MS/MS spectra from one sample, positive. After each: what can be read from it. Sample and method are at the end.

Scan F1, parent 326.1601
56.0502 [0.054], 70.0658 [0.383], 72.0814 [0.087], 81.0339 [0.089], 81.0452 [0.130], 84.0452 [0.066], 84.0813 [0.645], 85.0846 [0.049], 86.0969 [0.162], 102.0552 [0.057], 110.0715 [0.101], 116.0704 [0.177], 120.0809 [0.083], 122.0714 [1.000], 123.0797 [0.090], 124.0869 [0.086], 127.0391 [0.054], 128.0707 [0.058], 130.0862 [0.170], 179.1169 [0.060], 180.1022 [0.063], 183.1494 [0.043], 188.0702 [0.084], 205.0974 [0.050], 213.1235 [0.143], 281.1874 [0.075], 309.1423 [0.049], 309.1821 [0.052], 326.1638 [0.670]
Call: Formula candidates: C17H20N5O2+, score 0.18. By mass alone: 130.0862 C6H12NO2+, 128.0707 C6H10NO2+, 127.0391 C6H7O3+, 124.0869 C6H10N3+, 122.0714 C6H8N3+, 120.0809 C8H10N+, 116.0704 C5H10NO2+, 110.0715 C5H8N3+, 102.0552 C4H8NO2+, 86.0969 C5H12N+, 84.0813 C5H10N+, 84.0452 C4H6NO+, 81.0452 C4H5N2+, 81.0339 C5H5O+, 72.0814 C4H10N+, 70.0658 C4H8N+, 56.0502 C3H6N+. Commonly read as 86.0969 (leucine or isoleucine immonium), 84.0813 (lysine or pipecolate immonium), 70.0658 (proline immonium), though other structures fit. Retention time: 0.6 min.

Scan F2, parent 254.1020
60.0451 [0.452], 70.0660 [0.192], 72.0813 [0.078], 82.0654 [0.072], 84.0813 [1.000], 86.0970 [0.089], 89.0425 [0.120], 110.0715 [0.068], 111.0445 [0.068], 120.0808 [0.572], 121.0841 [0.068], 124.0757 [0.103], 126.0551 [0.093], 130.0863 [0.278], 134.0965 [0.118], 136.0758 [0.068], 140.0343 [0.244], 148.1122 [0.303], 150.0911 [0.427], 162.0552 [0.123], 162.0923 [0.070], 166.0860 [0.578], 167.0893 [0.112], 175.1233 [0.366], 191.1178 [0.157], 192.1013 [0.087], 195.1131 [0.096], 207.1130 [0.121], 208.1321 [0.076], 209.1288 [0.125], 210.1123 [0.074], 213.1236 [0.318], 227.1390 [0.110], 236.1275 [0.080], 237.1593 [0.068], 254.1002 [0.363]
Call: Ion C12H16NO5+, likely [M+H]+ of C12H15NO5; structure open. This scan alone may not settle the call. Retention time: 0.7 min.
Peak formulas, by exact mass: 60.0451 = C2H6NO+ | 70.0660 = C4H8N+ | 72.0813 = C4H10N+ | 82.0654 = C5H8N+ | 84.0813 = C5H10N+ | 86.0970 = C5H12N+ | 111.0445 = C6H7O2+ | 120.0808 = C8H10N+ | 124.0757 = C7H10NO+ | 126.0551 = C6H8NO2+ | 130.0863 = C6H12NO2+ | 134.0965 = C9H12N+ | 136.0758 = C8H10NO+ | 140.0343 = C6H6NO3+ | 148.1122 = C10H14N+ | 150.0911 = C9H12NO+ | 162.0552 = C9H8NO2+ (loss of C3H8O3) | 162.0923 = C10H12NO+ (loss of C2H4O4) | 166.0860 = C9H12NO2+ (loss of C3H4O3) | 192.1013 = C11H14NO2+ (loss of CH2O3) | 210.1123 = C11H16NO3+ (loss of CO2) | 254.1002 = C12H16NO5+ precursor

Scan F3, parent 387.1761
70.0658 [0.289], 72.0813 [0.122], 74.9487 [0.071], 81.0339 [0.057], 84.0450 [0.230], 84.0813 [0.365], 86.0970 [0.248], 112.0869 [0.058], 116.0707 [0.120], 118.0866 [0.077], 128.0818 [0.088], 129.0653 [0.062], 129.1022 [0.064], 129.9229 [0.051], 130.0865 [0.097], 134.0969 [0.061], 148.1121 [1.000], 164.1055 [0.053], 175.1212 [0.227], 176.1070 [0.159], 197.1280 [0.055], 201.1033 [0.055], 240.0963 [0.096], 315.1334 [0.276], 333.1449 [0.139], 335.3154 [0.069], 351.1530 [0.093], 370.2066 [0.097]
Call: Tentative composition C17H27N2O8+. Retention time: 0.7 min.
Peak formulas, by exact mass: 70.0658 = C4H8N+ | 72.0813 = C4H10N+ | 81.0339 = C5H5O+ | 84.0450 = C4H6NO+ | 84.0813 = C5H10N+ | 86.0970 = C5H12N+ | 116.0707 = C5H10NO2+ | 118.0866 = C5H12NO2+ | 129.0653 = C5H9N2O2+ | 129.1022 = C6H13N2O+ | 130.0865 = C6H12NO2+ | 134.0969 = C9H12N+ | 148.1121 = C10H14N+ | 176.1070 = C11H14NO+ | 197.1280 = C10H17N2O2+ | 201.1033 = C12H13N2O+ | 315.1334 = C17H19N2O4+ (loss of H8O4) | 333.1449 = C17H21N2O5+ (loss of 3 H2O)

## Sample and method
Species: Rattus norvegicus
Acquired on: Q Exactive
Method: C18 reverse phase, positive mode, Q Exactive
Time: time point 1
Treatment: prebiotic diet (GOS and polydextrose)
Extract: methanol-water methanol-water (1:1)
Latitude and longitude as deposited: 42.06 N, 87.67 W
Material: feces
Strain: Sprague Dawley
Study: ONR Primary - Stool and Plasma
Keywords: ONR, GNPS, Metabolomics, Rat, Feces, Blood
